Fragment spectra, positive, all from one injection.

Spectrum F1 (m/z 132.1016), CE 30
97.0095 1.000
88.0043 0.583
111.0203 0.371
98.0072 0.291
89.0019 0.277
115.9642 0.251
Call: The ion is C6H14NO2+. Much of the strong signal is not assigned to this ion. The spectrum may be mixed. RT = 1092 s

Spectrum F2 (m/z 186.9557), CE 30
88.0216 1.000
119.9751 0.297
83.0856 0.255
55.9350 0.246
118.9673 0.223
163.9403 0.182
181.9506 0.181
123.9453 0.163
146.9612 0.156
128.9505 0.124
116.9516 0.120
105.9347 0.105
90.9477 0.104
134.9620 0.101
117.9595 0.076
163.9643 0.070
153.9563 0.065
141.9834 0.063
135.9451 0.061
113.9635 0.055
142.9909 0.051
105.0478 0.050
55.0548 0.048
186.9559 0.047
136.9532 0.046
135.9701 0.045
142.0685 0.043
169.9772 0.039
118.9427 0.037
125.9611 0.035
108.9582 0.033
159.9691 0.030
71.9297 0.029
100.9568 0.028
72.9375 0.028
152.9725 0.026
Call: Likely inorganic or metal-containing ion. Estimated probability 0.80. The spectrum may be mixed. RT = 1091 s

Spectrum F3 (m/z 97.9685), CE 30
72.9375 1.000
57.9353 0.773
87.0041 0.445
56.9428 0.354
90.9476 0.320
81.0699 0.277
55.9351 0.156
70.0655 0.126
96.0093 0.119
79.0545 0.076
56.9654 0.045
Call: Likely inorganic or metal-containing ion. Estimated probability 0.80. The spectrum may be mixed. RT = 1092 s

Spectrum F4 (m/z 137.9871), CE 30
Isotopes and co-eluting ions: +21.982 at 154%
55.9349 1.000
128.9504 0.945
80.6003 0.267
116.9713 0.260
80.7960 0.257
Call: Likely inorganic or metal-containing ion. This scan alone may not settle the call. Estimated probability 0.78. RT = 1094 s

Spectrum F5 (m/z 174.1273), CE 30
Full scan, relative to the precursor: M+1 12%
174.1275 1.000 "C12H16N+ (precursor)"
132.0806 0.187 "C9H10N+ (C3H6 lost)"
151.9391 0.114
159.1042 0.053 "C11H13N+•"
118.0650 0.043 "C8H8N+ (C4H8 lost)"
145.0884 0.035 "C10H11N+•"
158.0962 0.024 "C11H12N+ (CH4 lost)"
144.0804 0.021 "C10H10N+ (C2H6 lost)"
169.9501 0.019
92.8997 0.018
88.0218 0.018
133.9279 0.015
146.0963 0.012 "C10H12N+ (C2H4 lost)"
130.0322 0.012
150.9418 0.012
149.9408 0.011
131.0730 0.010
90.9031 0.009
87.0440 0.009
106.0646 0.009 "C7H8N+ (C5H8 lost)"
157.1007 0.008 "C12H13+ (NH3 lost)"
Call: [M+H]+ of C12H15N; a weak lead is 2,2,4-Trimethyl-1,2-dihydroquinoline, CC1=CC(C)(C)Nc2ccccc21 or something close to it. Likely class: Quinolines and derivatives. Estimated probability 0.61. RT = 1093 s.
Chance of each structure for C12H15N [M+H]+: 2,2,4-Trimethyl-1,2-dihydroquinoline, CC1=CC(C)(C)Nc2ccccc21 44%; something else 56%

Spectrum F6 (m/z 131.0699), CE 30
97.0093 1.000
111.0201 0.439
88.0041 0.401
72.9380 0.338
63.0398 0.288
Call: Best ion formula, uncertain: C6H11O3+. Much of the strong signal is not assigned to this ion. The spectrum may be mixed. RT = 1094 s

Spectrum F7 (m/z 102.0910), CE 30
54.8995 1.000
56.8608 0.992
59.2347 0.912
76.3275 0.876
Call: Best ion formula, uncertain: C5H12NO+. This scan alone may not settle the call. Much of the strong signal is not assigned to this ion. The spectrum may be mixed. RT = 1095 s

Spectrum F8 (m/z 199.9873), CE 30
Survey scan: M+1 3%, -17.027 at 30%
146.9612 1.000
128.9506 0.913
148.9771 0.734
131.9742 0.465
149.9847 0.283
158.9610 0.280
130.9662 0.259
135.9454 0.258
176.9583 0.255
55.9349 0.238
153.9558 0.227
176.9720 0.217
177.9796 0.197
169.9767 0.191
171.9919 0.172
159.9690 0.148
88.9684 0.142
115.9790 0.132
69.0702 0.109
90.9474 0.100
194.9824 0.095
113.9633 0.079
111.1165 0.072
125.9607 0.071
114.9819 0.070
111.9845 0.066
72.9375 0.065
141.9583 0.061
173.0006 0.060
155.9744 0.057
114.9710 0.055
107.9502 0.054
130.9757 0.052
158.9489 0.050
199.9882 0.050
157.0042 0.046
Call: Likely inorganic or metal-containing ion. Estimated probability 0.80. RT = 1091 s

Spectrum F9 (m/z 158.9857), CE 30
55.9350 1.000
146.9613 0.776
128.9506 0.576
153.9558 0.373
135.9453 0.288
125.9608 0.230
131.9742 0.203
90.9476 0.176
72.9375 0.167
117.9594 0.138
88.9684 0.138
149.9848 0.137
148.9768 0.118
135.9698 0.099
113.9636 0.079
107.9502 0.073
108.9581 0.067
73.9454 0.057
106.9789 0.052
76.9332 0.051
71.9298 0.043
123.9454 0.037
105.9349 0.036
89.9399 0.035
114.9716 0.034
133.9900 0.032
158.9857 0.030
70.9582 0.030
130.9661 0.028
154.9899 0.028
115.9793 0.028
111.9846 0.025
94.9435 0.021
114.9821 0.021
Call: Likely inorganic or metal-containing ion. Estimated probability 0.80. The spectrum may be mixed. RT = 1092 s

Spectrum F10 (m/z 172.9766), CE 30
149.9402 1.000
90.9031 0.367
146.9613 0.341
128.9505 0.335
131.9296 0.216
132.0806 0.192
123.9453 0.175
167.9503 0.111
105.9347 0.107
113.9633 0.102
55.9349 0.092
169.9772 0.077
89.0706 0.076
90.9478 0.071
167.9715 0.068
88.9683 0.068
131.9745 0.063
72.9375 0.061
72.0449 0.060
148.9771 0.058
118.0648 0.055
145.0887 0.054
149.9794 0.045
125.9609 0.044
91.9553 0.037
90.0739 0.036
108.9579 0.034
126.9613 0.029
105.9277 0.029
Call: Likely inorganic or metal-containing ion. Estimated probability 0.80. The spectrum may be mixed. RT = 1095 s

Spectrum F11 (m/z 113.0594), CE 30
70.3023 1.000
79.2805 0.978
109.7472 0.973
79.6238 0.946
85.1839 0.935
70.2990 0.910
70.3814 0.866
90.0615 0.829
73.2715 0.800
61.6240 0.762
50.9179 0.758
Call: Best ion formula, uncertain: C6H9O2+. This scan alone may not settle the call. Much of the strong signal is not assigned to this ion. The spectrum may be mixed. RT = 1092 s

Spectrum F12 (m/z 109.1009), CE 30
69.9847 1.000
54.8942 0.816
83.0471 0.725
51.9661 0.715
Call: The ion is C8H13+. May be an in-source fragment. Much of the strong signal is not assigned to this ion. The spectrum may be mixed. RT = 1094 s

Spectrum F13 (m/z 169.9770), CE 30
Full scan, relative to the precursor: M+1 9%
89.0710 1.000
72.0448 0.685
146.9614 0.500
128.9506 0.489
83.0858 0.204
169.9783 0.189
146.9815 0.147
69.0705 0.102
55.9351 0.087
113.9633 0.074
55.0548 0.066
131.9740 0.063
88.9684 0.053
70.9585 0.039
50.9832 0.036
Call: Likely inorganic or metal-containing ion. This scan alone may not settle the call. Estimated probability 0.78. RT = 1092 s

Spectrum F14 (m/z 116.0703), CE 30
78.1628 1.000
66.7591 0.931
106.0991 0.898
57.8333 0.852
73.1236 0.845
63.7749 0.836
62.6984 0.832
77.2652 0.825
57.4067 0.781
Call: Best ion formula, uncertain: C5H10NO2+. This scan alone may not settle the call. Much of the strong signal is not assigned to this ion. The spectrum may be mixed. RT = 1094 s

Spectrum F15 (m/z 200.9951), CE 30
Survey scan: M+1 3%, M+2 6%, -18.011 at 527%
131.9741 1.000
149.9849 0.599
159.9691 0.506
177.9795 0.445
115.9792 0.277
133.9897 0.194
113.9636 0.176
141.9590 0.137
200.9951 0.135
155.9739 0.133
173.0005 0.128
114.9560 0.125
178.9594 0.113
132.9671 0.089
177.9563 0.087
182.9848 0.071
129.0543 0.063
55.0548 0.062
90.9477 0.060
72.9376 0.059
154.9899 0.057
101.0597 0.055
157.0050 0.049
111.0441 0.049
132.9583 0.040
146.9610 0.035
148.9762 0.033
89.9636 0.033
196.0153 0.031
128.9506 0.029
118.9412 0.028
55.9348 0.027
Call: Likely inorganic or metal-containing ion. Estimated probability 0.80. RT = 1091 s

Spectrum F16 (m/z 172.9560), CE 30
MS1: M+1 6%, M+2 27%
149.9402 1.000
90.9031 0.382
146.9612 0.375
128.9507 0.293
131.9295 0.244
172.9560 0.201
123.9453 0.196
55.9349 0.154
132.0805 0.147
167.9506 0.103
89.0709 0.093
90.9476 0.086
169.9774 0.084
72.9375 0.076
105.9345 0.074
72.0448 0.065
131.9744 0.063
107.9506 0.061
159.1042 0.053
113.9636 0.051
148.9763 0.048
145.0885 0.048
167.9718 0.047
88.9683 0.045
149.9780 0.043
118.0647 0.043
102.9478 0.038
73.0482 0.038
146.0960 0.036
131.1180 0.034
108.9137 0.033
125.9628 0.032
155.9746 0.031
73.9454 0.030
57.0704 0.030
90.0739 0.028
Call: Likely inorganic or metal-containing ion. Estimated probability 0.80. RT = 1093 s

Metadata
Instrument: Thermo Scientific Q Exactive Plus
Repository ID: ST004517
